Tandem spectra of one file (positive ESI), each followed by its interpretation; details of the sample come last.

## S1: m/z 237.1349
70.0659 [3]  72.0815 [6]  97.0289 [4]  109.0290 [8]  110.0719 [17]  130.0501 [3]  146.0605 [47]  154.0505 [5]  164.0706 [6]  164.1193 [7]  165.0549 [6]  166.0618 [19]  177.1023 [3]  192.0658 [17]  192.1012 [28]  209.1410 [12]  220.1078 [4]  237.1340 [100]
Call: Tentative formulas, best first: C11H17N4O2+, score 0.67. Assuming C11H17N4O2+: peaks explained: 209.1410 C10H17N4O+, 177.1023 C10H13N2O+, 166.0618 C7H8N3O2+, 164.1193 C9H14N3+, 164.0706 C9H10NO2+, 146.0605 C9H8NO+, 110.0719 C5H8N3+, 109.0290 C6H5O2+, 97.0289 C5H5O2+, 72.0815 C4H10N+, 70.0659 C4H8N+. Precursor loses CO to 209.1410. RT 4.6 min.

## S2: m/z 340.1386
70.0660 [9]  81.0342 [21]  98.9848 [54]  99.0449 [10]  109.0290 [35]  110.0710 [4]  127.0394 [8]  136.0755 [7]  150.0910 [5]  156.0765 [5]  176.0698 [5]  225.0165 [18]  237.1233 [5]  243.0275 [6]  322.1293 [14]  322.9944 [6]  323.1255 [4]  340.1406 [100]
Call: Ion formula probably C16H22NO7+. A better scan would help confirm this. Estimated probability 0.75. RT 4.6 min.
Peak assignments: 70.0660 C4H8N+ | 81.0342 C5H5O+ | 99.0449 C5H7O2+ | 109.0290 C6H5O2+ | 127.0394 C6H7O3+ | 136.0755 C8H10NO+ | 322.1293 C16H20NO6+ (H2O lost) | 340.1406 C16H22NO7+ precursor

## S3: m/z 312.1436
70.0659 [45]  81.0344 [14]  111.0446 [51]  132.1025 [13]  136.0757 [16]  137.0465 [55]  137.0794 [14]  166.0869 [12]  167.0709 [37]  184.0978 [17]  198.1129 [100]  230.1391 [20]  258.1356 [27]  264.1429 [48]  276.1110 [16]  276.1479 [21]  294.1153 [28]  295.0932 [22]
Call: Precursor loses C6H10O4 to 166.0869. By mass alone: 137.0465 C5H5N4O+, 132.1025 C6H14NO2+, 111.0446 C6H7O2+, 70.0659 C4H8N+. Commonly read as 70.0659 (proline immonium), though other structures fit. RT 4.6 min.

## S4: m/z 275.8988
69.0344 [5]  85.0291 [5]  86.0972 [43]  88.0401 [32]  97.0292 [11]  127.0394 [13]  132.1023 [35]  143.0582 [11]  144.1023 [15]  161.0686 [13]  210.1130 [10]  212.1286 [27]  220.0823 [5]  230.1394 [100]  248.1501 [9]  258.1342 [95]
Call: Unassigned. RT 4.6 min.

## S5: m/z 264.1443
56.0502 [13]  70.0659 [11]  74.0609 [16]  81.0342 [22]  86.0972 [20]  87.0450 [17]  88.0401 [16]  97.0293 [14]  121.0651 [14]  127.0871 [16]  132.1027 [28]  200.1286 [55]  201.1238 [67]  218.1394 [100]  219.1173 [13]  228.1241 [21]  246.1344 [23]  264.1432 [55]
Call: Precursor loses H2O to 246.1344, CH2O2 to 218.1394, CH2O2 + H2O to 200.1286, C5H8O4 to 132.1027. By mass alone: 132.1027 C6H14NO2+, 127.0871 C6H11N2O+, 88.0401 C3H6NO2+, 86.0972 C5H12N+, 81.0342 C5H5O+, 74.0609 C3H8NO+, 70.0659 C4H8N+, 56.0502 C3H6N+. RT 4.6 min.

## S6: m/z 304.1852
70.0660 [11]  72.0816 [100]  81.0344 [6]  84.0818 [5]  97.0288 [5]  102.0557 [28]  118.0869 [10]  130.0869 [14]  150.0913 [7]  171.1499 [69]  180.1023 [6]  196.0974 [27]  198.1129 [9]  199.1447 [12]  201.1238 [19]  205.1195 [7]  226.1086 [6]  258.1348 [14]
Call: Likely formula C13H25N3O5 ([M+H]+, ion C13H26N3O5+). Estimated probability 0.78. RT 4.6 min.
Peak assignments: 70.0660 C4H8N+ | 72.0816 C4H10N+ | 81.0344 C5H5O+ | 84.0818 C5H10N+ | 97.0288 C5H5O2+ | 102.0557 C4H8NO2+ | 118.0869 C5H12NO2+ | 130.0869 C6H12NO2+ | 150.0913 C9H12NO+ | 171.1499 C9H19N2O+ | 180.1023 C10H14NO2+ | 196.0974 C10H14NO3+ | 198.1129 C10H16NO3+ | 199.1447 C10H19N2O2+ | 201.1238 C9H17N2O3+ | 205.1195 C8H17N2O4+ (C5H9NO lost) | 226.1086 C11H16NO4+ (C2H10N2O lost) | 258.1348 C12H20NO5+ (CH6N2 lost)

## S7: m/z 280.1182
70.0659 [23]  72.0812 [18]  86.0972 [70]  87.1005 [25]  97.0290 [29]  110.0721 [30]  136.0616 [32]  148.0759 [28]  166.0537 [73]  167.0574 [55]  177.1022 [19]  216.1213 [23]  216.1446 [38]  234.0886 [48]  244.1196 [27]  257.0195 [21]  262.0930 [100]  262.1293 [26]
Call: Ion formula probably C14H18NO5+. Possibly formed in the source. RT 4.6 min.

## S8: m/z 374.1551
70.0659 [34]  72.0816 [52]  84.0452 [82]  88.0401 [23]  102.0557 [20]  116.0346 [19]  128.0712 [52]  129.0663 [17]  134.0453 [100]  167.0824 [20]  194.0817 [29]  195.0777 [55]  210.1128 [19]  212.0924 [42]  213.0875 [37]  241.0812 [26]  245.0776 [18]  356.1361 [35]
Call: Tentative formulas, best first: C15H24N3O8+, score 0.84. If right, neutral C15H23N3O8, [M+H]+. Assuming C15H24N3O8+: fragments: 245.0776 C9H13N2O6+, 213.0875 C9H13N2O4+, 212.0924 C10H14NO4+, 210.1128 C11H16NO3+, 195.0777 C9H11N2O3+, 194.0817 C10H12NO3+, 167.0824 C8H11N2O2+, 134.0453 C4H8NO4+, 129.0663 C5H9N2O2+, 128.0712 C6H10NO2+, 116.0346 C4H6NO3+, 102.0557 C4H8NO2+, 88.0401 C3H6NO2+, 84.0452 C4H6NO+, 72.0816 C4H10N+, 70.0659 C4H8N+. RT 4.6 min.

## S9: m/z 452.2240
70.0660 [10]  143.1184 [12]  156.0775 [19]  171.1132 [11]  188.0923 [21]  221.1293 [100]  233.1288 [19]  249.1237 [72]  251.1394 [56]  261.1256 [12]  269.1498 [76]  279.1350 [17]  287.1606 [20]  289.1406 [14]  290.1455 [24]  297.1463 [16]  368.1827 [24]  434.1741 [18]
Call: By mass alone: 171.1132 C8H15N2O2+, 156.0775 C6H10N3O2+, 143.1184 C7H15N2O+, 70.0660 C4H8N+. RT 4.6 min.

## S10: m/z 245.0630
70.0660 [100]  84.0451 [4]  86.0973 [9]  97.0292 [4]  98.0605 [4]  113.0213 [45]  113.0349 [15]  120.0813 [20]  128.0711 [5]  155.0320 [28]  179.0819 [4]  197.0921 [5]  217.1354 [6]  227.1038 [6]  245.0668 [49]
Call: Precursor loses C5H8O4 to 113.0213. By mass alone: 113.0349 C4H5N2O2+. RT 4.6 min.

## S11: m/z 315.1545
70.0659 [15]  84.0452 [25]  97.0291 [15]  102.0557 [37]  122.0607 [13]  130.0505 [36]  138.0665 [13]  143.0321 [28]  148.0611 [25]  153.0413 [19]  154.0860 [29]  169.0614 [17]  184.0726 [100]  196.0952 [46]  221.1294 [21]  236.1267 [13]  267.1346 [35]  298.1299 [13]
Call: Precursor loses NH3 to 298.1299. By mass alone: 169.0614 C7H9N2O3+, 148.0611 C5H10NO4+, 138.0665 C6H8N3O+, 130.0505 C5H8NO3+, 122.0607 C7H8NO+, 102.0557 C4H8NO2+, 97.0291 C5H5O2+, 84.0452 C4H6NO+, 70.0659 C4H8N+. Commonly read as 84.0452 (glutamate or glutamine fragment), though other structures fit. RT 4.6 min.

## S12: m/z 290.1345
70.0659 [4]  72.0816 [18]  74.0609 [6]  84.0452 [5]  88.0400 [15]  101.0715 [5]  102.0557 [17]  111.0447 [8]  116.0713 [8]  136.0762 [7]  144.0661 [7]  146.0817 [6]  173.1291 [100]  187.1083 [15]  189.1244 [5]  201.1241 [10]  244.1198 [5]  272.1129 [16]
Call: Ion formula probably C11H20N3O6+. Possibly formed in the source. Estimated probability 0.87. RT 4.6 min.
Peak assignments: 70.0659 C4H8N+ | 72.0816 C4H10N+ | 74.0609 C3H8NO+ | 84.0452 C4H6NO+ | 88.0400 C3H6NO2+ | 101.0715 C4H9N2O+ | 102.0557 C4H8NO2+ | 111.0447 C6H7O2+ | 116.0713 C5H10NO2+ | 136.0762 C8H10NO+ | 144.0661 C6H10NO3+ | 146.0817 C6H12NO3+ | 173.1291 C8H17N2O2+ | 187.1083 C8H15N2O3+ | 189.1244 C8H17N2O3+ | 201.1241 C9H17N2O3+ (C2H3NO3 lost)

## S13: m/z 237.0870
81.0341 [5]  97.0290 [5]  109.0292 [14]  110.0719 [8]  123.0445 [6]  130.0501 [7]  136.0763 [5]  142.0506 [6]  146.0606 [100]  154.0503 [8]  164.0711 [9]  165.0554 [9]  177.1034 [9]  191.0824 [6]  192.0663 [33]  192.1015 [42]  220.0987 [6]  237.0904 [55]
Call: Precursor loses CH3NO to 192.0663. By mass alone: 154.0503 C7H8NO3+, 142.0506 C6H8NO3+, 136.0763 C8H10NO+, 130.0501 C5H8NO3+, 123.0445 C7H7O2+, 109.0292 C6H5O2+, 97.0290 C5H5O2+, 81.0341 C5H5O+. RT 4.6 min.

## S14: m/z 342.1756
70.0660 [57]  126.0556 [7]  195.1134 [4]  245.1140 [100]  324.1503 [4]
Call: By mass alone: 126.0556 C6H8NO2+, 70.0660 C4H8N+. Commonly read as 70.0660 (proline immonium), though other structures fit. RT 4.6 min.

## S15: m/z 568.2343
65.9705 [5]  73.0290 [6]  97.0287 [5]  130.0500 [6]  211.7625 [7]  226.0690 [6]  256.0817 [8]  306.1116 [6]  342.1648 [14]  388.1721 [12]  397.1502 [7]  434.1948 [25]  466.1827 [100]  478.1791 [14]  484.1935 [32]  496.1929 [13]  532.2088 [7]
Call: Precursor loses C6H12O6 to 388.1721. By mass alone: 130.0500 C5H8NO3+, 97.0287 C5H5O2+, 73.0290 C3H5O2+. RT 4.6 min.

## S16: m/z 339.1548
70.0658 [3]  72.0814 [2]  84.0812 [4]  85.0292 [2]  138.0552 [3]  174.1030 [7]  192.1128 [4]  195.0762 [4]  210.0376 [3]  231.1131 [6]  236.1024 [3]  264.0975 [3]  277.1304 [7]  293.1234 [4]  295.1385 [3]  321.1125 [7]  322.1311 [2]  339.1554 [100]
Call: Ion formula probably C16H23N2O6+. This spectrum alone may not be enough to confirm it. RT 4.6 min.

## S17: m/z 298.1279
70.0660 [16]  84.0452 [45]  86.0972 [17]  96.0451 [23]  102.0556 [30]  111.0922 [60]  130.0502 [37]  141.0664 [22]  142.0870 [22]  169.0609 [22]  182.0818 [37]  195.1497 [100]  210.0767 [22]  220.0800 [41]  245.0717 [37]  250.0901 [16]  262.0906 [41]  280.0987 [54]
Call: By mass alone: 142.0870 C7H12NO2+, 141.0664 C6H9N2O2+, 130.0502 C5H8NO3+, 111.0922 C6H11N2+, 102.0556 C4H8NO2+, 96.0451 C5H6NO+, 86.0972 C5H12N+, 84.0452 C4H6NO+, 70.0660 C4H8N+. Commonly read as 86.0972 (leucine or isoleucine immonium), 84.0452 (glutamate or glutamine fragment), 70.0660 (proline immonium), though other structures fit. RT 4.6 min.

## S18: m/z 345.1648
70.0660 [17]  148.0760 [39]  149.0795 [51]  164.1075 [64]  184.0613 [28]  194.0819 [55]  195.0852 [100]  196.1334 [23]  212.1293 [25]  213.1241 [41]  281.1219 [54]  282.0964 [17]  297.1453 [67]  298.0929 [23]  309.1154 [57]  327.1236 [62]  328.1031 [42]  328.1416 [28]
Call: Precursor loses C5H8O4 to 213.1241. By mass alone: 164.1075 C10H14NO+, 70.0660 C4H8N+. Commonly read as 70.0660 (proline immonium), though other structures fit. RT 4.6 min.

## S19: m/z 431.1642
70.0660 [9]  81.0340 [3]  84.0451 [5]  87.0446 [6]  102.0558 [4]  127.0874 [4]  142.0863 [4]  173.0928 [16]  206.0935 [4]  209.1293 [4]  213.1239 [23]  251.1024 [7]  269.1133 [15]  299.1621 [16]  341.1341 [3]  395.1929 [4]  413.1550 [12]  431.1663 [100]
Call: Precursor loses H2O to 413.1550, C6H10O5 to 269.1133, C6H12O6 to 251.1024. By mass alone: 173.0928 C7H13N2O3+, 127.0874 C6H11N2O+, 102.0558 C4H8NO2+, 87.0446 C4H7O2+, 84.0451 C4H6NO+, 81.0340 C5H5O+. Commonly read as 84.0451 (glutamate or glutamine fragment), though other structures fit. RT 4.6 min.

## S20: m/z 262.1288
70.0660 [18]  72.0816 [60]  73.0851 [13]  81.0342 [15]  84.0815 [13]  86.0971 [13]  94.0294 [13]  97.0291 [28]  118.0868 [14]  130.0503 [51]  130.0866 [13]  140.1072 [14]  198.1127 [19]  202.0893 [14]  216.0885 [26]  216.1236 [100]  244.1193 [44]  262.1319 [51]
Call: Precursor loses H2O to 244.1193, CH2O2 to 216.1236, C2H6O to 216.0885, CH2O2 + H2O to 198.1127. By mass alone: 140.1072 C8H14NO+, 130.0866 C6H12NO2+, 130.0503 C5H8NO3+, 118.0868 C5H12NO2+, 97.0291 C5H5O2+, 86.0971 C5H12N+, 84.0815 C5H10N+, 81.0342 C5H5O+, 72.0816 C4H10N+. RT 4.6 min.

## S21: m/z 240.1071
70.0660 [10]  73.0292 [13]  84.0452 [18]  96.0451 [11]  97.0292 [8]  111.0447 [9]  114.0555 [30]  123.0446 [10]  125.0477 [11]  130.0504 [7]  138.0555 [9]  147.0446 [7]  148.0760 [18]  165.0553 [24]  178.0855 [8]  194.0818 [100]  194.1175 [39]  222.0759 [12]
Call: By mass alone: 138.0555 C7H8NO2+, 123.0446 C7H7O2+, 114.0555 C5H8NO2+, 111.0447 C6H7O2+, 97.0292 C5H5O2+, 96.0451 C5H6NO+, 84.0452 C4H6NO+, 73.0292 C3H5O2+, 70.0660 C4H8N+. Commonly read as 84.0452 (glutamate or glutamine fragment), though other structures fit. RT 4.6 min.

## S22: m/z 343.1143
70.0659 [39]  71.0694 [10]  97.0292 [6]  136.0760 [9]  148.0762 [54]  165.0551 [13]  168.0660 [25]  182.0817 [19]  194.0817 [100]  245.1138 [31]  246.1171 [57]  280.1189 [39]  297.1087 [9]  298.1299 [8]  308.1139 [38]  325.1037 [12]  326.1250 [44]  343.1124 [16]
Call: Tentative formulas, best first: C15H23N2O3S2+, score 0.52. If right, neutral C15H22N2O3S2, [M+H]+. Assuming C15H23N2O3S2+: assigned ions: 246.1171 C11H20NO3S+, 194.0817 C10H12NO3+, 182.0817 C9H12NO3+, 168.0660 C8H10NO3+, 165.0551 C9H9O3+, 148.0762 C9H10NO+, 136.0760 C8H10NO+, 97.0292 C5H5O2+, 70.0659 C4H8N+. RT 4.6 min.

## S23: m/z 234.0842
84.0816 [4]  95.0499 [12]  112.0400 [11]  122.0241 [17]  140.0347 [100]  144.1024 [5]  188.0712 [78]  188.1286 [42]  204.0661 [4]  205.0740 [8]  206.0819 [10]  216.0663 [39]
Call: Composition C9H13N3NaO3+; not identified further. Another ion of the same compound would help confirm this. Much of the strong signal is not assigned to this ion. RT 4.6 min.

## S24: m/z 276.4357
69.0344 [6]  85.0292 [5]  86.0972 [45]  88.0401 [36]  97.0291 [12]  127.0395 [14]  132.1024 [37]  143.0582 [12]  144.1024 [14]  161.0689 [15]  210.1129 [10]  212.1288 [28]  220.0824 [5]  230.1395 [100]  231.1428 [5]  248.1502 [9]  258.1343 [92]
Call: No confident match or formula. RT 4.6 min.

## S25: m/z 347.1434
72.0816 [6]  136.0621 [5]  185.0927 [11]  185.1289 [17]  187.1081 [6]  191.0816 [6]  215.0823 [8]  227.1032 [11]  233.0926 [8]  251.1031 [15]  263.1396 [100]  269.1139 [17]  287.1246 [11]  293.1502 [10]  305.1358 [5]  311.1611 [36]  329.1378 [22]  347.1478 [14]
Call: Precursor loses C2H4O2 to 287.1246, C6H10O5 to 185.0927. By mass alone: 72.0816 C4H10N+. RT 4.6 min.

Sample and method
Source given for the study: cereal vinegar sediment (food)
Acquired on: Q Exactive HF-X
Extract: 80% methanol
Material: cereal vinegar sediment
Method: positive mode, HSS T3, Q Exactive HF-X
Data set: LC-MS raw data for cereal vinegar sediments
